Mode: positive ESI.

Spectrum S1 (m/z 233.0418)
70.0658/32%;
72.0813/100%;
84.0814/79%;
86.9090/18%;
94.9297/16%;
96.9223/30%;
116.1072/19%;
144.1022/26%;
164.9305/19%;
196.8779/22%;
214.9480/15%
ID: No confident formula. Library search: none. tR 16 s.

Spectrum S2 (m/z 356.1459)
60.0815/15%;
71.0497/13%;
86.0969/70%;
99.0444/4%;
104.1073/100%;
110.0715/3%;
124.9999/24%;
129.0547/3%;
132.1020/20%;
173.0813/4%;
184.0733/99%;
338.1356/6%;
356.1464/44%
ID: Tentatively the lipid LPC 5:1;O (C13H26NO8P, [M+H]+). tR 22 s.
Peak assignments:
356.1464 precursor
184.0733 C5H15NO4P+ (loss of C8H12O4)
173.0813 C8H13O4+ (loss of C5H14NO4P)
132.1020 C6H14NO2+
124.9999 C2H6O4P+
104.1073 C5H14NO+
99.0444 C5H7O2+
86.0969 C5H12N+
71.0497 C4H7O+
60.0815 C3H10N+

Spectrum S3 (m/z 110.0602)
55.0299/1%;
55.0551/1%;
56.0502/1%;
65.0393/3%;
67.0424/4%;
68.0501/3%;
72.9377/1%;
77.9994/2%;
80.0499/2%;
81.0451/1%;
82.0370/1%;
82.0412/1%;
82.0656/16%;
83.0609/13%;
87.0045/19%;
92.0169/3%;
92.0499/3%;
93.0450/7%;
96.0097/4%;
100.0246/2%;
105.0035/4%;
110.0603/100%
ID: Ion formula C6H8NO+; adduct and structure open. tR 24 s.

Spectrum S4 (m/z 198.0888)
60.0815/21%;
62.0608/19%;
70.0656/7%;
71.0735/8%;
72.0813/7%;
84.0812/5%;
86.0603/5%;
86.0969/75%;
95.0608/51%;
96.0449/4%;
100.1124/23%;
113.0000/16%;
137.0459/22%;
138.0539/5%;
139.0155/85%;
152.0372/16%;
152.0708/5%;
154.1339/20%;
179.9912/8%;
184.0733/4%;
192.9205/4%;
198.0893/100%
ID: Tentative composition C6H17NO4P+. This scan alone may not settle the call. tR 25 s.
Peak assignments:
198.0893 precursor
184.0733 C5H15NO4P+ (loss of CH2)
139.0155 C3H8O4P+ (loss of C3H9N)
113.0000 CH6O4P+ (loss of C5H11N)
100.1124 C6H14N+ (loss of H3PO4)
96.0449 C5H6NO+ (loss of CH11O3P)
86.0969 C5H12N+ (loss of CH5O4P)
86.0603 C4H8NO+ (loss of C2H9O3P)
84.0812 C5H10N+ (loss of CH7O4P)
72.0813 C4H10N+ (loss of C2H7O4P)
70.0656 C4H8N+ (loss of C2H9O4P)
62.0608 C2H8NO+ (loss of C4H9O3P)
60.0815 C3H10N+ (loss of C3H7O4P)
Structure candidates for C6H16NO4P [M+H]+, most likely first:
2-[hydroxy(methoxy)phosphoryl]oxyethyl-trimethylazanium, COP(=O)([O-])OCC[N+](C)(C)C (0.14)
something else (0.86)

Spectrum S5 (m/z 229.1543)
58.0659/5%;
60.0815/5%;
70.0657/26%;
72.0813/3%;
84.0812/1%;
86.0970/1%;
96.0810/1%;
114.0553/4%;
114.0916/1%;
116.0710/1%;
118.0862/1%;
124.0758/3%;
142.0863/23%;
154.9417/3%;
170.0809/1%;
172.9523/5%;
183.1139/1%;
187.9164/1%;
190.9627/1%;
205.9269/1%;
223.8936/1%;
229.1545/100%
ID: [M]+ of C11H21N2O3; best candidate, uncertain: Tmap, CC(C(=O)N1CCCC1C(=O)[O-])[N+](C)(C)C. Likely class: Carboxylic acids and derivatives. tR 25 s.
Peak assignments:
229.1545 precursor
170.0809 C8H12NO3+ (loss of C3H9N)
142.0863 C7H12NO2+ (loss of C4H9NO)
124.0758 C7H10NO+ (loss of C4H11NO2)
118.0862 C5H12NO2+ (loss of C6H9NO)
114.0916 C6H12NO+ (loss of C5H9NO2)
114.0553 C5H8NO2+ (loss of C6H13NO)
96.0810 C6H10N+ (loss of C5H11NO3)
86.0970 C5H12N+ (loss of C6H9NO3)
84.0812 C5H10N+ (loss of C6H11NO3)
72.0813 C4H10N+ (loss of C7H11NO3)
70.0657 C4H8N+ (loss of C7H13NO3)
60.0815 C3H10N+ (loss of C8H11NO3)
58.0659 C3H8N+ (loss of C8H13NO3)
Structure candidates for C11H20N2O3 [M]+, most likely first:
Tmap, CC(C(=O)N1CCCC1C(=O)[O-])[N+](C)(C)C (0.67)
something else (0.33)

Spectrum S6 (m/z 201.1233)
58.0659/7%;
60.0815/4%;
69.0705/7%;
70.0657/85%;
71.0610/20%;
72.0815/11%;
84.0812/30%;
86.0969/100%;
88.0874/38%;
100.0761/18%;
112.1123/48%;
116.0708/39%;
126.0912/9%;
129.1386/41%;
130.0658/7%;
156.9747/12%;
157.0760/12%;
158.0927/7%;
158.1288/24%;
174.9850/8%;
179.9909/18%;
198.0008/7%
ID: C9H17N2O3+; most likely C9H16N2O3 as [M+H]+. No structure assigned. Likely class: Carboxylic acids and derivatives. tR 26 s.
Peak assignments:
130.0658 C9H8N+ (loss of H9NO3)
129.1386 C7H17N2+ (loss of C2O3)
126.0912 C7H12NO+ (loss of C2H5NO2)
116.0708 C5H10NO2+ (loss of C4H7NO)
112.1123 C7H14N+ (loss of C2H3NO3)
100.0761 C5H10NO+ (loss of C4H7NO2)
86.0969 C5H12N+ (loss of C4H5NO3)
84.0812 C5H10N+ (loss of C4H7NO3)
72.0815 C4H10N+ (loss of C5H7NO3)
71.0610 C3H7N2+ (loss of C6H10O3)
70.0657 C4H8N+ (loss of C5H9NO3)
69.0705 C5H9+ (loss of C4H8N2O3)
60.0815 C3H10N+ (loss of C6H7NO3)
58.0659 C3H8N+ (loss of C6H9NO3)

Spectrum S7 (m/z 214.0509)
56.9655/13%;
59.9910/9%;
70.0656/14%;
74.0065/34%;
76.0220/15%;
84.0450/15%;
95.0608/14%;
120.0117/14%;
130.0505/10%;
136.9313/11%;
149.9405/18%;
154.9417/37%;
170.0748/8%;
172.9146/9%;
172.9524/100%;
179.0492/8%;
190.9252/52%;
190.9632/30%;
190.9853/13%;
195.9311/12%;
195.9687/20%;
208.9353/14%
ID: Probably not a sample metabolite as such: iron adduct ion, FeC6H14N4O+. This scan alone may not settle the call. tR 40 s.

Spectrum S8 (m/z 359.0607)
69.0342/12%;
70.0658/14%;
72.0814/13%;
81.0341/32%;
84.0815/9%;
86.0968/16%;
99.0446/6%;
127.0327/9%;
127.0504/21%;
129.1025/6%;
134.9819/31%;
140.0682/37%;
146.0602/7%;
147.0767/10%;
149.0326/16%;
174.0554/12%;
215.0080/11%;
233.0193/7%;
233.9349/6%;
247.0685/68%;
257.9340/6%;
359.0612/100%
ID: C11H17N2NaO8P+; most likely C11H17N2O8P as [M+Na]+. No structure assigned. tR 44 s.
Peak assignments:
359.0612 precursor
174.0554 C10H8NO2+ (loss of CH9NNaO6P)
149.0326 C5H6N2NaO2+
147.0767 C5H11N2O3+
146.0602 C9H8NO+
140.0682 C5H11NNaO2+
134.9819 CH5NaO4P+
129.1025 C6H13N2O+
127.0504 C5H7N2O2+
99.0446 C5H7O2+
86.0968 C5H12N+
84.0815 C5H10N+
81.0341 C5H5O+
72.0814 C4H10N+
70.0658 C4H8N+
69.0342 C4H5O+
Structure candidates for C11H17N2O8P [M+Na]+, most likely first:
COP(=O)(O)OC1CC(n2cc(C)c(=O)[nH]c2=O)OC1CO (0.18)
Cc1cn(C2CC(O)C(C)(OCP(=O)(O)O)O2)c(=O)[nH]c1=O (0.04)
something else (0.78)

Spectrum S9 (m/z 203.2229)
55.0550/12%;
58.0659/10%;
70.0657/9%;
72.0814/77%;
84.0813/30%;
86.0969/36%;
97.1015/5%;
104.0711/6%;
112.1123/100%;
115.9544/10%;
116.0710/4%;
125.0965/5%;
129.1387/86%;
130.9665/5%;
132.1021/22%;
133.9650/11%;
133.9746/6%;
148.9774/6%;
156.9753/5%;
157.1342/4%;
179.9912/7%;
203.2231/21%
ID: [M+H]+ of C10H26N4; best candidate, uncertain: Spermine, NCCCNCCCCNCCCN. Likely class: Organonitrogen compounds. tR 45 s.
Peak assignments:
203.2231 precursor
129.1387 C7H17N2+ (loss of C3H10N2)
97.1015 C7H13+ (loss of C3H14N4)
86.0969 C5H12N+ (loss of C5H15N3)
84.0813 C5H10N+ (loss of C5H17N3)
72.0814 C4H10N+ (loss of C6H17N3)
70.0657 C4H8N+ (loss of C6H19N3)
58.0659 C3H8N+ (loss of C7H19N3)
55.0550 C4H7+ (loss of C6H20N4)
Structure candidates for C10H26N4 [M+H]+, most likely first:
Spermine, NCCCNCCCCNCCCN (0.53)
something else (0.47)

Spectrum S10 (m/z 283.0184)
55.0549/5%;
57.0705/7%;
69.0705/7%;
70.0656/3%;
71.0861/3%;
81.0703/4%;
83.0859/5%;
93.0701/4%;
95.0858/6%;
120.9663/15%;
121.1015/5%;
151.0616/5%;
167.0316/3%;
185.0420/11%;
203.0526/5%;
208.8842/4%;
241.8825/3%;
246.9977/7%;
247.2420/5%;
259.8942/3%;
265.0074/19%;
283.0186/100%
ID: Precursor loses 2 H2O to 246.9977, HPO3 to 203.0526, H3PO4 to 185.0420, C6H10O5 to 120.9663. Fragments with one fitting formula: 81.0703 C6H9+, 71.0861 C5H11+, 70.0656 C4H8N+, 69.0705 C5H9+, 57.0705 C4H9+, 55.0549 C4H7+. Commonly read as 70.0656 (proline immonium), though other structures fit. No confident formula. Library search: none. tR 50 s.

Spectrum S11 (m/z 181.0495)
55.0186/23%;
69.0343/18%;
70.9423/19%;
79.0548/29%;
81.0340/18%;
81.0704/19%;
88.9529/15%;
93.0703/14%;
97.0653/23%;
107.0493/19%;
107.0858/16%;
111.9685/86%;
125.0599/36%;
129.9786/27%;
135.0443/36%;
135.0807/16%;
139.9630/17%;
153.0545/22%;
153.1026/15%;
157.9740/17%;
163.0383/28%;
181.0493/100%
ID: Precursor loses CO to 153.0545, CH2O2 to 135.0443, C2H2O3 to 107.0493. Fragments with one fitting formula: 125.0599 C7H9O2+, 97.0653 C6H9O+, 93.0703 C7H9+, 81.0704 C6H9+, 81.0340 C5H5O+, 79.0548 C6H7+, 69.0343 C4H5O+, 55.0186 C3H3O+. No confident formula. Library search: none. tR 52 s.

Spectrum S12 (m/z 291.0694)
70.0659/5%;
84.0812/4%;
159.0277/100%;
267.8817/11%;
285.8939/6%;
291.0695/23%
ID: Likely Inosine, O=c1nc[nH]c2c1ncn2C1OC(CO)C(O)C1O (C10H12N4O5, [M+Na]+). Likely class: Purine nucleosides. tR 54 s.
Peak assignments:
291.0695 precursor
159.0277 C5H4N4NaO+ (loss of C5H8O4)
84.0812 C5H10N+
70.0659 C4H8N+
Structure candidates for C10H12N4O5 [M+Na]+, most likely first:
Inosine, O=c1nc[nH]c2c1ncn2C1OC(CO)C(O)C1O (0.75)
Allopurinol riboside, OCC1OC(n2ncc3c(O)ncnc32)C(O)C1O (0.04)
something else (0.21)

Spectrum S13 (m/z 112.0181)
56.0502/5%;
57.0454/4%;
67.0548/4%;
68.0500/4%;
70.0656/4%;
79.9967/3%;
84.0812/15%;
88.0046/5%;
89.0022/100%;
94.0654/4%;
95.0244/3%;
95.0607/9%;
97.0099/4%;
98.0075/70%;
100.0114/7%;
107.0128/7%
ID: No confident formula. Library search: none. tR 58 s.

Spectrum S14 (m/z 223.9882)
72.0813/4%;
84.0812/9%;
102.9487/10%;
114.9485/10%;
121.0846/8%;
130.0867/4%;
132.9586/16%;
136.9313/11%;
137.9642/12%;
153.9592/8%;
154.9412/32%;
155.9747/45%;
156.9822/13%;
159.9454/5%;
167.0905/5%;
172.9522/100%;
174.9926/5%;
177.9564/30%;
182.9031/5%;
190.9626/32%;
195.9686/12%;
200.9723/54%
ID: Reads as inorganic or metal-containing ion. tR 63 s.

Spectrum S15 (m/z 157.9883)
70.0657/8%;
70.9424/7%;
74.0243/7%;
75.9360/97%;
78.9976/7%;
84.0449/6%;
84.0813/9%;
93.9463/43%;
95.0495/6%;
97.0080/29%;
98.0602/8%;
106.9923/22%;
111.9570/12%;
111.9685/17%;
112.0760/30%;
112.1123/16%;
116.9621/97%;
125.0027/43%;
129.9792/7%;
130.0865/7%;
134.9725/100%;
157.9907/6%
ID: No confident formula. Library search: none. tR 65 s.

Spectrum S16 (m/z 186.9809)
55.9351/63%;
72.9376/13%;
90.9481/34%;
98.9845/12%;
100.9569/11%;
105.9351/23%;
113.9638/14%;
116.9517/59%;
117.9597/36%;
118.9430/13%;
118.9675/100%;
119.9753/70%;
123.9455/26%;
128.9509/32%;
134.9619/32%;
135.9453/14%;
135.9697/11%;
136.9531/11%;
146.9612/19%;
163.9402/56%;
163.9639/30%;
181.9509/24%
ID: Reads as inorganic or metal-containing ion. tR 66 s.

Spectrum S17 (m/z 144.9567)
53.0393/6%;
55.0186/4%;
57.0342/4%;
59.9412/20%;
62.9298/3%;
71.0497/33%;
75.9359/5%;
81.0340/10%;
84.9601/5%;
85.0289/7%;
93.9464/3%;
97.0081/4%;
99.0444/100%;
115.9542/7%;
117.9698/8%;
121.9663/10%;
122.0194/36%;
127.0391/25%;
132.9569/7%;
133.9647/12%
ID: No confident formula. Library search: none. tR 71 s.

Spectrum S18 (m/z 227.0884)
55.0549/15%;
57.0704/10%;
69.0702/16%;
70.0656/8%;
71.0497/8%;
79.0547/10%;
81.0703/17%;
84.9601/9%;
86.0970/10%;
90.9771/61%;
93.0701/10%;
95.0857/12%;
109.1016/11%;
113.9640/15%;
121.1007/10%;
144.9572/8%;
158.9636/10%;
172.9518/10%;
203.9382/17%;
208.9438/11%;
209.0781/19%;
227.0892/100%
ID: Precursor loses H2O to 209.0781. Fragments with one fitting formula: 95.0857 C7H11+, 81.0703 C6H9+, 71.0497 C4H7O+, 69.0702 C5H9+, 57.0704 C4H9+, 55.0549 C4H7+. No confident formula. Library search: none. tR 73 s.

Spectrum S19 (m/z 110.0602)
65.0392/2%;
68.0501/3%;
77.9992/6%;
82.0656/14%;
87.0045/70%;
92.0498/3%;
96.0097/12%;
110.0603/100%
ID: Tentative composition C6H8NO+. tR 78 s.

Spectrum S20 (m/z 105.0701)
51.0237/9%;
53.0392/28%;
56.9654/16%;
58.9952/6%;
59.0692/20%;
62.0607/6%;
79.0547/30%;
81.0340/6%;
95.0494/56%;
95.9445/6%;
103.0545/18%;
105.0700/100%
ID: Ion formula C8H9+; adduct and structure open. tR 87 s.

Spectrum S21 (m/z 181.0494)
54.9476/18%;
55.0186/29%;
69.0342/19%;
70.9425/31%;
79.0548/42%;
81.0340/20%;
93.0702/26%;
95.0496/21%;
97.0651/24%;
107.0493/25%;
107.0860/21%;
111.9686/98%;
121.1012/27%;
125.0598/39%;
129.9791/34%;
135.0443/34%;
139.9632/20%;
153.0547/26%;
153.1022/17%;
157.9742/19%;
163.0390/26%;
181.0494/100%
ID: Ion formula C9H9O4+; adduct and structure open. tR 90 s.
Peak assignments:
181.0494 precursor
163.0390 C9H7O3+ (loss of H2O)
153.0547 C8H9O3+ (loss of CO)
135.0443 C8H7O2+ (loss of CH2O2)
125.0598 C7H9O2+ (loss of C2O2)
107.0493 C7H7O+ (loss of C2H2O3)
97.0651 C6H9O+ (loss of C3O3)
95.0496 C6H7O+ (loss of C3H2O3)
93.0702 C7H9+ (loss of C2O4)
81.0340 C5H5O+ (loss of C4H4O3)
79.0548 C6H7+ (loss of C3H2O4)
69.0342 C4H5O+ (loss of C5H4O3)
55.0186 C3H3O+ (loss of C6H6O3)

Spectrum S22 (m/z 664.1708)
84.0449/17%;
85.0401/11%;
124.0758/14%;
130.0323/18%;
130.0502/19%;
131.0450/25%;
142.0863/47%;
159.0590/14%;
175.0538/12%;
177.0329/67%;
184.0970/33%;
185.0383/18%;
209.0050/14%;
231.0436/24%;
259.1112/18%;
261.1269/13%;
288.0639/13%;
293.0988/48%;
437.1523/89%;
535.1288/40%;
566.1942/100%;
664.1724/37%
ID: Fragments with one fitting formula: 130.0502 C5H8NO3+, 85.0401 C3H5N2O+, 84.0449 C4H6NO+. Commonly read as 84.0449 (glutamate or glutamine fragment), though other structures fit. No confident formula. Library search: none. tR 92 s.

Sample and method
Instrument: Q Exactive Plus
Preparation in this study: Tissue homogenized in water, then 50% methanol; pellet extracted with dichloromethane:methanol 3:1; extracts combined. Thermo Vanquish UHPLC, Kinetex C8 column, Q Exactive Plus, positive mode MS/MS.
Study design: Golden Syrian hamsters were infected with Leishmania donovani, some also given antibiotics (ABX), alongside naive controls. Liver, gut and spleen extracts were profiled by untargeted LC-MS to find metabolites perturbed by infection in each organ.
Run type: pooled QC
Method: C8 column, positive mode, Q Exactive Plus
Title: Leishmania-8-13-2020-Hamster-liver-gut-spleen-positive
